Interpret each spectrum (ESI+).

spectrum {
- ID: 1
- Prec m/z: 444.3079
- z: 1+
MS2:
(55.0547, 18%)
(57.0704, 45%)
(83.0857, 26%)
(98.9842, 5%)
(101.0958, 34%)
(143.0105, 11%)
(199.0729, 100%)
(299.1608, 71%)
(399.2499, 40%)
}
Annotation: Ion C20H47NO7P+, likely [M+NH4]+ of C20H43O7P; structure open. Class: Organic phosphoric acids and derivatives. Elutes at 6.5 min.
Peak assignments: 55.0547 C4H7+; 57.0704 C4H9+; 83.0857 C6H11+; 98.9842 H4O4P+; 101.0958 C6H13O+; 143.0105 C2H8O5P+; 199.0729 C6H16O5P+; 299.1608 C12H28O6P+; 399.2499 C18H40O7P+ (C2H7N lost)

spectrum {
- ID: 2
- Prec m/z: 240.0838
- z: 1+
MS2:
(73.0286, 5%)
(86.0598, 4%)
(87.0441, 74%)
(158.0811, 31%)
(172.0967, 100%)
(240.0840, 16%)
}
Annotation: Ion C9H15NNaO5+, likely [M+Na]+ of C9H15NO5; structure open. Another ion of the same compound would help confirm this. Elutes at 6.3 min.
Peak assignments: 73.0286 C3H5O2+; 86.0598 C4H8NO+; 87.0441 C4H7O2+; 158.0811 C7H12NO3+ (C2H3NaO2 lost); 172.0967 C8H14NO3+ (CHNaO2 lost); 240.0840 C9H15NNaO5+ precursor

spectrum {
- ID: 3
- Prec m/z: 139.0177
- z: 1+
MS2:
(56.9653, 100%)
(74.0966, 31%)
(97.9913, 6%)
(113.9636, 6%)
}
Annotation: Reads as inorganic or metal-containing ion. Elutes at 6.5 min.

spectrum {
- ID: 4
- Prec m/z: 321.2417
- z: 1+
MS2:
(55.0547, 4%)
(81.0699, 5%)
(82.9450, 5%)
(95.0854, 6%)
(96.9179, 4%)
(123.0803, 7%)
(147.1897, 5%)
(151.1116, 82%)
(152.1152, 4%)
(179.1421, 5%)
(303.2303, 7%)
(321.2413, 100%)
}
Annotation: Ion C20H33O3+, likely [M+H]+ of C20H32O3; structure open. Elutes at 6.4 min.
Peak assignments: 55.0547 C4H7+; 81.0699 C6H9+; 95.0854 C7H11+; 123.0803 C8H11O+; 151.1116 C10H15O+; 179.1421 C12H19O+; 321.2413 C20H33O3+ precursor
Chance of each structure for C20H32O3 [M+H]+: 11-(3,4-dimethyl-5-propylfuran-2-yl)undec-10-enoic acid, CCCc1oc(C=CCCCCCCCCC(=O)O)c(C)c1C (0.53); none of these (0.47)

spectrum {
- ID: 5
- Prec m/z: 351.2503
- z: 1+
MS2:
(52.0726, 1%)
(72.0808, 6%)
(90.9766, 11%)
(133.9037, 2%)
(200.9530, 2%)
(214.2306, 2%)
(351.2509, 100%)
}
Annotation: The ion is C19H36NaO4+. Another ion of the same compound would help confirm this. Elutes at 6.4 min.

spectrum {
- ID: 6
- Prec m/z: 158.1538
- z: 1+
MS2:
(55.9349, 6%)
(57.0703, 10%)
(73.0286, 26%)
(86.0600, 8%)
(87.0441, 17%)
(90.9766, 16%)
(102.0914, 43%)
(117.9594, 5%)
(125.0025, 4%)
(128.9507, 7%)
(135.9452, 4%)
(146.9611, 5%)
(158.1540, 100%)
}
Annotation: Ion formula probably C9H20NO+. Elutes at 6.6 min.

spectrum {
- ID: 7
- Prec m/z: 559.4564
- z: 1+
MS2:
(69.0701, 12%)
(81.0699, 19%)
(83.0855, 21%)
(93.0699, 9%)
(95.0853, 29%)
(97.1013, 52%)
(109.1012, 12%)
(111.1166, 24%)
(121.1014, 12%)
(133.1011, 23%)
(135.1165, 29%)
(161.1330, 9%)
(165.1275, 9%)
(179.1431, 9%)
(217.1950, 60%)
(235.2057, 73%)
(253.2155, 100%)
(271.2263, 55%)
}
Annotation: Formula candidates: C32H63O7+, score 0.88. Top candidate: [M+H]+ of C32H62O7. If C32H63O7+: fragments: 271.2263 C16H31O3+, 253.2155 C16H29O2+, 235.2057 C16H27O+, 217.1950 C16H25+, 179.1431 C12H19O+, 165.1275 C11H17O+, 161.1330 C12H17+, 135.1165 C10H15+, 133.1011 C10H13+, 121.1014 C9H13+, 111.1166 C8H15+, 109.1012 C8H13+, 97.1013 C7H13+, 95.0853 C7H11+, 93.0699 C7H9+, 83.0855 C6H11+, 81.0699 C6H9+, 69.0701 C5H9+. Elutes at 6.5 min.

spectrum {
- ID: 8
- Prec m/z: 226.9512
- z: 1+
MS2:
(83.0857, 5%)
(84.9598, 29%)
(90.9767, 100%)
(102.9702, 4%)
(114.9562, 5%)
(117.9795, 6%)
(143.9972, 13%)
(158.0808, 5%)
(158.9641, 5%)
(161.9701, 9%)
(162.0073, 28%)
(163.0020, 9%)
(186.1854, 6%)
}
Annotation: Reads as inorganic or metal-containing ion. Elutes at 6.6 min.

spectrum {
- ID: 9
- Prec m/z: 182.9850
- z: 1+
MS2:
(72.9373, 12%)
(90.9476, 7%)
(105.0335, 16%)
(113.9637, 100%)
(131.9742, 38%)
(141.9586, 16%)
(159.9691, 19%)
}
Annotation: Reads as inorganic or metal-containing ion. Elutes at 6.6 min.

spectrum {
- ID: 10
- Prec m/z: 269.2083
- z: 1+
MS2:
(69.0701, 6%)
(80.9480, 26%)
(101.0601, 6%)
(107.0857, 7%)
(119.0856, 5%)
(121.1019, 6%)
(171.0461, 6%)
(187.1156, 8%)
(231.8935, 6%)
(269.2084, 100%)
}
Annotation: Fragments with one fitting formula: 69.0701 C5H9+. Elutes at 6.3 min.

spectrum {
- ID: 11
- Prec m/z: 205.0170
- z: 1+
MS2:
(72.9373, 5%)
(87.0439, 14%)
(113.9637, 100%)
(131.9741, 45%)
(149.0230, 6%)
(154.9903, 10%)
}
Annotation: Reads as inorganic or metal-containing ion. Elutes at 6.6 min.

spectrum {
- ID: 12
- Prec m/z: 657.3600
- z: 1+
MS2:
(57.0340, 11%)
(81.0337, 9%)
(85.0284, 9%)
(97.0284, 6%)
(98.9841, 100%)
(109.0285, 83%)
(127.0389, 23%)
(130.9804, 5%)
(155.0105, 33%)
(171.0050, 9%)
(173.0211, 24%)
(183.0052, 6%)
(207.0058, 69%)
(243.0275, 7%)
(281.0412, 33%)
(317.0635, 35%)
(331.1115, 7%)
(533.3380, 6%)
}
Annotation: Fragments with one fitting formula: 127.0389 C6H7O3+, 109.0285 C6H5O2+, 97.0284 C5H5O2+, 85.0284 C4H5O2+, 81.0337 C5H5O+, 57.0340 C3H5O+. Formula candidates: C35H54NaO10+, score 0.26. Elutes at 6.6 min.

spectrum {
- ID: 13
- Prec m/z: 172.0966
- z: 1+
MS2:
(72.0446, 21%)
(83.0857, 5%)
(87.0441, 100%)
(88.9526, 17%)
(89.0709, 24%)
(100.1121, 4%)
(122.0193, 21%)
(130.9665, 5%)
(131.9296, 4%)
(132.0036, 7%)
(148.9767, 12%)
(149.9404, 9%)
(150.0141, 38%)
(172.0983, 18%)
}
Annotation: Ion formula probably C8H14NO3+. Elutes at 6.4 min.
Peak assignments: 72.0446 C3H6NO+; 83.0857 C6H11+ (C2H3NO3 lost); 87.0441 C4H7O2+ (C4H7NO lost); 100.1121 C6H14N+ (C2O3 lost); 172.0983 C8H14NO3+ precursor

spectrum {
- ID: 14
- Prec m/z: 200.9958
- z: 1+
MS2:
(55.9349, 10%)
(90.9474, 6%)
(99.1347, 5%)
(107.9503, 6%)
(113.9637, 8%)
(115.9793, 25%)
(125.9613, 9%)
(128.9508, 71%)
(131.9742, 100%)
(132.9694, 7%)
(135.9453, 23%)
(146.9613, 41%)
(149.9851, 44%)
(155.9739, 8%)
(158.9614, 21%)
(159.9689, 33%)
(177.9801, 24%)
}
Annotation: Reads as inorganic or metal-containing ion. Elutes at 6.6 min.

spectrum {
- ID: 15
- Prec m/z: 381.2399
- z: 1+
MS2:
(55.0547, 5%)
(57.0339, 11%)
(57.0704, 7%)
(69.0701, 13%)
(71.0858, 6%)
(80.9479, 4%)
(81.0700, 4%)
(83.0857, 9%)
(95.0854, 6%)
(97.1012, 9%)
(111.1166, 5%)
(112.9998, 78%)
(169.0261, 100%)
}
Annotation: Ion formula probably C18H38O6P+. Another ion of the same compound would help confirm this. Elutes at 6.5 min.
Peak assignments: 55.0547 C4H7+; 57.0339 C3H5O+; 57.0704 C4H9+; 69.0701 C5H9+; 71.0858 C5H11+; 81.0700 C6H9+; 83.0857 C6H11+; 95.0854 C7H11+; 97.1012 C7H13+; 111.1166 C8H15+; 112.9998 CH6O4P+; 169.0261 C4H10O5P+

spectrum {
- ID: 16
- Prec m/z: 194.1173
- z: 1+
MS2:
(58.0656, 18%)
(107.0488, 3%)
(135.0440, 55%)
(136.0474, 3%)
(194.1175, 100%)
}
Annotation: Tentatively (4-carboxyphenyl)methyl-trimethylazanium, C[N+](C)(C)Cc1ccc(C(=O)O)cc1 (C11H16NO2, [M]+). Elutes at 6.3 min.
Peak assignments: 58.0656 C3H8N+; 107.0488 C7H7O+ (C4H9NO lost); 135.0440 C8H7O2+ (C3H9N lost); 194.1175 C11H16NO2+ precursor
Chance of each structure for C11H16NO2 [M]+: (4-carboxyphenyl)methyl-trimethylazanium, C[N+](C)(C)Cc1ccc(C(=O)O)cc1 (0.58); (3-carboxyphenyl)methyl-trimethylazanium, C[N+](C)(C)Cc1cccc(C(=O)O)c1 (0.06); none of these (0.36)

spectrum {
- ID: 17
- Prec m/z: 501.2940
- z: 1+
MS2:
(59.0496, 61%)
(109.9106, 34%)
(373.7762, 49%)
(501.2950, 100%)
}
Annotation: Ion formula probably C24H47NaO7P+. Another ion of the same compound would help confirm this. Elutes at 6.4 min.

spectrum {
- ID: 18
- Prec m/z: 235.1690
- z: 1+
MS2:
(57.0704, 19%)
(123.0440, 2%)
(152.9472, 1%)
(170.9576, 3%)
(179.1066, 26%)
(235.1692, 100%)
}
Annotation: [M+H]+ of C15H22O2, probably 3,5-Ditert-butyl-4-hydroxybenzaldehyde, CC(C)(C)c1cc(C=O)cc(C(C)(C)C)c1O. Elutes at 6.3 min.
Peak assignments: 57.0704 C4H9+ from *C(C)(C)C; 123.0440 C7H7O2+; 179.1066 C11H15O2+ from *c1cc(C=O)cc(C(C)(C)C)c1O; 235.1692 C15H23O2+ precursor
Chance of each structure for C15H22O2 [M+H]+: 3,5-Ditert-butyl-4-hydroxybenzaldehyde, CC(C)(C)c1cc(C=O)cc(C(C)(C)C)c1O (0.88); 3,5-Di-tert-butylsalicylaldehyde, CC(C)(C)c1cc(C=O)c(O)c(C(C)(C)C)c1 (0.06); none of these (0.06)

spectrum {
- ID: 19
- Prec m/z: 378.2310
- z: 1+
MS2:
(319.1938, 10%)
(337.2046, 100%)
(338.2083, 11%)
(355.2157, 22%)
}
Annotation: Formula candidates: C18H36NO5S+, score 0.16. Elutes at 6.4 min.

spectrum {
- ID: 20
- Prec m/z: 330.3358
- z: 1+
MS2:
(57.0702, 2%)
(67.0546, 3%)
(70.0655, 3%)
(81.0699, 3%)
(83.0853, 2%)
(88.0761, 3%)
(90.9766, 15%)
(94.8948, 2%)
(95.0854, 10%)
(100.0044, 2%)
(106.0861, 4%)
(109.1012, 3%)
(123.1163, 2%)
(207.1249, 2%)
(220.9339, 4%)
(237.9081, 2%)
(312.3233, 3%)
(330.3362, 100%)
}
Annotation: Ion formula probably C20H44NO2+. The call may need more than this one scan. Elutes at 6.3 min.
Peak assignments: 57.0702 C4H9+; 67.0546 C5H7+; 81.0699 C6H9+; 83.0853 C6H11+; 95.0854 C7H11+; 109.1012 C8H13+; 123.1163 C9H15+; 330.3362 C20H44NO2+ precursor

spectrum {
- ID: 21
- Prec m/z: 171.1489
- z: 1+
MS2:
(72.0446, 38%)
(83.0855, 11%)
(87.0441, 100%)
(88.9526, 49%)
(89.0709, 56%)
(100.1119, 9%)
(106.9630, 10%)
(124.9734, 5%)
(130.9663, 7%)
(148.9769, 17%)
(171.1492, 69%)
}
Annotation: Ion C9H19N2O+, likely [M+H]+ of C9H18N2O; structure open. Elutes at 6.3 min.

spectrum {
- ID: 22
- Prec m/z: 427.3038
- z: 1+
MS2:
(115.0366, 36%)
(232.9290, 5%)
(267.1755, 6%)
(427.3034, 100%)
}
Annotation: Ion C22H44NaO6+, likely [M+Na]+ of C22H44O6; structure open. A better scan would help confirm this. Elutes at 6.3 min.
Peak assignments: 115.0366 C3H8NaO3+; 427.3034 C22H44NaO6+ precursor

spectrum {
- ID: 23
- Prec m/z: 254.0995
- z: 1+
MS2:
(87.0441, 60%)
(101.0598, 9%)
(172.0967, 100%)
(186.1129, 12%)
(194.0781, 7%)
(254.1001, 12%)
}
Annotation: Tentatively 2-[acetyl(2-acetyloxyethyl)amino]ethyl acetate, CC(=O)OCCN(CCOC(C)=O)C(C)=O (C10H17NO5, [M+Na]+). Class: Carboxylic acids and derivatives. Elutes at 6.4 min.
Peak assignments: 87.0441 C4H7O2+; 101.0598 C5H9O2+; 172.0967 C8H14NO3+ (C2H3NaO2 lost); 186.1129 C9H16NO3+ (CHNaO2 lost); 194.0781 C8H13NNaO3+ (C2H4O2 lost); 254.1001 C10H17NNaO5+ precursor
Chance of each structure for C10H17NO5 [M+Na]+: 2-[acetyl(2-acetyloxyethyl)amino]ethyl acetate, CC(=O)OCCN(CCOC(C)=O)C(C)=O (0.65); none of these (0.35)

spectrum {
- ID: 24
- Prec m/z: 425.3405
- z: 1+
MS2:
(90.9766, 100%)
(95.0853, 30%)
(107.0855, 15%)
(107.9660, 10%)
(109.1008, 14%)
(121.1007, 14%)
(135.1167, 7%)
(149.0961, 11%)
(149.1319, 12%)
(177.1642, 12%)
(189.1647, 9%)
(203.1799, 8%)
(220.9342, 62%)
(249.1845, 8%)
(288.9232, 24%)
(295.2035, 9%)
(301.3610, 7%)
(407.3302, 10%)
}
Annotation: Ion formula probably C29H45O2+. A better scan would help confirm this. Some main peaks are unassigned, so the spectrum may be mixed. Elutes at 6.3 min.

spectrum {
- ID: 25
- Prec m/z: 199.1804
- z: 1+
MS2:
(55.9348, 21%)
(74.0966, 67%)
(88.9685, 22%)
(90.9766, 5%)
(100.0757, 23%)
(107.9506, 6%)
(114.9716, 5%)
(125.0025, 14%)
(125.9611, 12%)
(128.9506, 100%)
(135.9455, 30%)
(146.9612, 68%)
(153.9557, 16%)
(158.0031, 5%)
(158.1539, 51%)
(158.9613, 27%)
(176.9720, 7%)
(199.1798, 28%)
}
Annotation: Ion formula probably C11H23N2O+. Some main peaks are unassigned, so the spectrum may be mixed. Elutes at 6.3 min.

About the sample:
Species: Mus musculus
Mass spectrometer: Q Exactive
Preparation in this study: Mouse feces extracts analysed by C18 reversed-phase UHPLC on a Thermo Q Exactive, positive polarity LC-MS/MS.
This injection: medium: normal chow diet; material: feces; genotype: Fpr1 knockout
Project: SEED - Fpr1
Keywords: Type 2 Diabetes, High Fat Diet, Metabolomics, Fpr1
